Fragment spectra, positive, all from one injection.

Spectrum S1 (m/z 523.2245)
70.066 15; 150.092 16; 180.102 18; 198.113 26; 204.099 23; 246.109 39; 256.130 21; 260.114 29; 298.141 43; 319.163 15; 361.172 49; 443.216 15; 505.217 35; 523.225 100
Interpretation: Ranked ion formulas (unconfirmed): C20H35N4O12+ 0.81. If right, neutral C20H34N4O12, [M+H]+. If C20H35N4O12+: main product ions: 505.217 C20H33N4O11+, 443.216 C19H31N4O8+, 319.163 C12H23N4O6+, 298.141 C13H20N3O5+, 260.114 C11H18NO6+, 256.130 C11H18N3O4+, 246.109 C9H16N3O5+, 204.099 C7H14N3O4+, 198.113 C10H16NO3+, 180.102 C10H14NO2+, 150.092 C9H12NO+, 70.066 C4H8N+. Losses from the precursor: H2O to 505.217, C6H10O5 to 361.172. Eluted at 1.7 min.

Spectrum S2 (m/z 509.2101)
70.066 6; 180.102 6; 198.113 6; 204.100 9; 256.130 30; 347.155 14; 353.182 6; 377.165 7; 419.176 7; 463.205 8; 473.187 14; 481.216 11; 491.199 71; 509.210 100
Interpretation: Small ions: 70.066 C4H8N+. Eluted at 1.7 min.

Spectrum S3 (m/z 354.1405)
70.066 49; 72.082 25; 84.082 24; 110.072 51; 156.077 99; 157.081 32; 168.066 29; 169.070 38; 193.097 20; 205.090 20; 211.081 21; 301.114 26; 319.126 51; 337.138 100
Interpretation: Best ion formula, uncertain: C13H24NO10+. A better scan would help confirm this. Eluted at 1.7 min.

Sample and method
Source given for the study: cereal vinegar sediment (food)
MS platform: Q Exactive HF-X
This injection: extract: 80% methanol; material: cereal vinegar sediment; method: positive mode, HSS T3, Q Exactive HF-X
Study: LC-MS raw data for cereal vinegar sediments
